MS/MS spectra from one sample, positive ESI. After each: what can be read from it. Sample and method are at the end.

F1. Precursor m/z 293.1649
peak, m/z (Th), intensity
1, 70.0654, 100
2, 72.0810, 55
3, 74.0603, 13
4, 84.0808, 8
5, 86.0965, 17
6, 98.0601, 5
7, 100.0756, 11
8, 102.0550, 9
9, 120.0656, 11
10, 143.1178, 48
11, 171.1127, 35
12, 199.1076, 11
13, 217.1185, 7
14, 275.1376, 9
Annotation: By mass alone: 171.1127 C8H15N2O2+, 143.1178 C7H15N2O+, 120.0656 C4H10NO3+, 102.0550 C4H8NO2+, 100.0756 C5H10NO+, 86.0965 C5H12N+, 84.0808 C5H10N+, 74.0603 C3H8NO+, 72.0810 C4H10N+, 70.0654 C4H8N+. Candidate ion formulas, none certain: C19H21N2O+ 0.30. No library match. Eluted at 117 s.

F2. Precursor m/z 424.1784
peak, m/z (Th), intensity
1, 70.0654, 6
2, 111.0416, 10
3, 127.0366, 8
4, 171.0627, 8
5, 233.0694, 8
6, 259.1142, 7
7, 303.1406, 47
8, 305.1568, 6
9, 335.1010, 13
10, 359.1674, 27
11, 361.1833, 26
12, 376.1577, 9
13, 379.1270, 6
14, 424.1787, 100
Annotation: By mass alone: 70.0654 C4H8N+. Formula: undetermined. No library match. Eluted at 122 s.

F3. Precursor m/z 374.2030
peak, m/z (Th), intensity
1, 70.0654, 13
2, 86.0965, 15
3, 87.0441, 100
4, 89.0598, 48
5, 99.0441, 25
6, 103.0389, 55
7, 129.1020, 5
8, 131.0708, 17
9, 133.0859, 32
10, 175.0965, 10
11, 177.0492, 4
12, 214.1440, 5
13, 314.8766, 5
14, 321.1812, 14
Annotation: Ion formula probably C14H32NO10+. Eluted at 109 s.
Assigned peaks: 87.0441 C4H7O2+; 89.0598 C4H9O2+; 99.0441 C5H7O2+; 103.0389 C4H7O3+; 131.0708 C6H11O3+; 175.0965 C8H15O4+ (loss of C6H17NO6); 214.1440 C11H20NO3+ (loss of C3H12O7)

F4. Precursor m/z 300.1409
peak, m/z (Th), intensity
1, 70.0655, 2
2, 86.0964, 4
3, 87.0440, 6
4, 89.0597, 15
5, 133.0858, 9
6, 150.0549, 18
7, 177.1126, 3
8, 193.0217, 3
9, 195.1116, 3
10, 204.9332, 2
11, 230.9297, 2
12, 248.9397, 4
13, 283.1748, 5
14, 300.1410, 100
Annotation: By mass alone: 89.0597 C4H9O2+, 87.0440 C4H7O2+, 86.0964 C5H12N+, 70.0655 C4H8N+. Formula: undetermined. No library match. Eluted at 68 s.

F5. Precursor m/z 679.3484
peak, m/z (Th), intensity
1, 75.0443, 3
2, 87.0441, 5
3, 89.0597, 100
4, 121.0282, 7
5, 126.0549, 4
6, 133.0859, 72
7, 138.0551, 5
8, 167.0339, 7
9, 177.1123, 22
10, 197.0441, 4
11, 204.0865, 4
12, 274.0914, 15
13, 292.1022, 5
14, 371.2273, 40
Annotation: By mass alone: 89.0597 C4H9O2+. Formula: undetermined. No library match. Eluted at 131 s.

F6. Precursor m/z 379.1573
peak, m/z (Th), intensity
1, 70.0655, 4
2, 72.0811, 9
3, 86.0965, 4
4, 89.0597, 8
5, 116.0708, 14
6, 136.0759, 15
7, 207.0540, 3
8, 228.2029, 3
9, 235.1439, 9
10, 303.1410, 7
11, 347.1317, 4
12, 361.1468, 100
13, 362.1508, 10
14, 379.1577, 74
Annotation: Mass differences fit H2O to 361.1468. By mass alone: 136.0759 C8H10NO+, 116.0708 C5H10NO2+, 89.0597 C4H9O2+, 72.0811 C4H10N+. Formula: undetermined. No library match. Eluted at 96 s.

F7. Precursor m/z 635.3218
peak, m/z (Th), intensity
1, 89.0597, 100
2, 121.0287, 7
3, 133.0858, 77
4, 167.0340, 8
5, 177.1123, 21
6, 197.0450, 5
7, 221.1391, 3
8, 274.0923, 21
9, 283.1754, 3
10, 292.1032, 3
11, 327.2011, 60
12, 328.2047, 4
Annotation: By mass alone: 89.0597 C4H9O2+. Candidate ion formulas, none certain: C25H51N2O16+ 0.09. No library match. Eluted at 91 s.

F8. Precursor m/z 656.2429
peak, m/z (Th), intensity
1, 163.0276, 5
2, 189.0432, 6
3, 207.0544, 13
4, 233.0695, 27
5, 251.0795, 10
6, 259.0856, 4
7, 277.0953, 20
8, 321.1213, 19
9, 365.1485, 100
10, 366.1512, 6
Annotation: Candidate ion formulas, none certain: C28H44NNaO13P+ 0.19. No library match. Eluted at 90 s.

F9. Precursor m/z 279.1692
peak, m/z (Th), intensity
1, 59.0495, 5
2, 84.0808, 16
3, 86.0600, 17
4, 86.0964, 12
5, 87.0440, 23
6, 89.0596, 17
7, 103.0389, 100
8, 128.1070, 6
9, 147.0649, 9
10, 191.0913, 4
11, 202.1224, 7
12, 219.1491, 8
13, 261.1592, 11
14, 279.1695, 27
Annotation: Ion formula probably C15H23N2O3+. A better scan would help confirm this. Eluted at 71 s.
Chance of each structure for C15H22N2O3 [M+H]+: H-Leu-Phe-OH, CC(C)CC(N)C(=O)NC(Cc1ccccc1)C(=O)O 0.08; H-Ile-Phe, CCC(C)C(N)C(=O)NC(Cc1ccccc1)C(=O)O 0.05; not listed 0.87
Assigned peaks: 59.0495 C3H7O+; 84.0808 C5H10N+ (loss of C10H13NO3); 86.0600 C4H8NO+ (loss of C11H15NO2); 86.0964 C5H12N+ (loss of C10H11NO3); 87.0440 C4H7O2+ (loss of C11H16N2O); 103.0389 C4H7O3+ (loss of C11H16N2); 128.1070 C7H14NO+ (loss of C8H9NO2); 202.1224 C13H16NO+ (loss of C2H7NO2); 219.1491 C13H19N2O+ (loss of C2H4O2); 261.1592 C15H21N2O2+ (loss of H2O); 279.1695 C15H23N2O3+ precursor

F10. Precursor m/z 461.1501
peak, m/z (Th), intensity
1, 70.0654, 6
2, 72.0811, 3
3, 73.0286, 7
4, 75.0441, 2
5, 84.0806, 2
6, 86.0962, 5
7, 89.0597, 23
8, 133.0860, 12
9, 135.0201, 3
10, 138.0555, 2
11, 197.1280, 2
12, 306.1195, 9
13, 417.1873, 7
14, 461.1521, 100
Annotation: By mass alone: 138.0555 C7H8NO2+, 89.0597 C4H9O2+, 86.0962 C5H12N+, 84.0806 C5H10N+, 75.0441 C3H7O2+, 73.0286 C3H5O2+, 72.0811 C4H10N+, 70.0654 C4H8N+. Formula: undetermined. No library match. Eluted at 116 s.

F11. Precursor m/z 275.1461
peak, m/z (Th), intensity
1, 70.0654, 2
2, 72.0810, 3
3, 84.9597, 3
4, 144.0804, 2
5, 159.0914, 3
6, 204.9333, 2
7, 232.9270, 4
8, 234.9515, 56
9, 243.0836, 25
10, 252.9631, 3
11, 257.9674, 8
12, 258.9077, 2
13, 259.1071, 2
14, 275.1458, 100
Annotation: Likely inorganic or metal-containing ion. Eluted at 75 s.

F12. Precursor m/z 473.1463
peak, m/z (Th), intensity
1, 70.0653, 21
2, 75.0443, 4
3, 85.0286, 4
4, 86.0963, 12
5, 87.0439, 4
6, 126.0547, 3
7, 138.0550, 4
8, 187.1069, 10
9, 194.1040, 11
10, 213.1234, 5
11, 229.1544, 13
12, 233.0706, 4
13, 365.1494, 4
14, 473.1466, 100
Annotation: By mass alone: 138.0550 C7H8NO2+, 126.0547 C6H8NO2+, 87.0439 C4H7O2+, 86.0963 C5H12N+, 85.0286 C4H5O2+, 75.0443 C3H7O2+, 70.0653 C4H8N+. Formula: undetermined. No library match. Eluted at 115 s.

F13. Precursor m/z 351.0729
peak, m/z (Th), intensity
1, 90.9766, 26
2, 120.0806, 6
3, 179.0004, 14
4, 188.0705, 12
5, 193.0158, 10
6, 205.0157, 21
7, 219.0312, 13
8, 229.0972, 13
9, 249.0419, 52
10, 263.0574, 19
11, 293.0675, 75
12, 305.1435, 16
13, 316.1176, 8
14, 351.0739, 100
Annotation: Reads as iron adduct ion (FeC12H23O8+). Eluted at 85 s.

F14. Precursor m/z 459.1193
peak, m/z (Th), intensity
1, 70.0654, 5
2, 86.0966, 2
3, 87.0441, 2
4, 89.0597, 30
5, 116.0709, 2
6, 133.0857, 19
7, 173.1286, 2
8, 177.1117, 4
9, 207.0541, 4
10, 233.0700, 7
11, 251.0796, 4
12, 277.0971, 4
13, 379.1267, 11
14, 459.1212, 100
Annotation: By mass alone: 173.1286 C8H17N2O2+, 116.0709 C5H10NO2+, 89.0597 C4H9O2+, 87.0441 C4H7O2+, 86.0966 C5H12N+, 70.0654 C4H8N+. Formula: undetermined. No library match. Eluted at 76 s.

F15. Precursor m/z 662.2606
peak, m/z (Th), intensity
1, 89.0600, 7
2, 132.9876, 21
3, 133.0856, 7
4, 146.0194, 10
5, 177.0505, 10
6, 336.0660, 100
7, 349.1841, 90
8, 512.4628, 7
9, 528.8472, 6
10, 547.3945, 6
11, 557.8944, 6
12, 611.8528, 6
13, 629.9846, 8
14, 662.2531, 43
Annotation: By mass alone: 89.0600 C4H9O2+. Formula: undetermined. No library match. Eluted at 95 s.

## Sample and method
Organism: Homo sapiens
Instrument: Q Exactive
Study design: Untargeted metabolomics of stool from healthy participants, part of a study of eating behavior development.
Material: stool
Method: C18 RP-UHPLC, Q Exactive, positive mode
Extract: ethanol-water (9:1)
Clinical group: healthy
Title: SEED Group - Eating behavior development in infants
Keywords: Metabolomics
MassIVE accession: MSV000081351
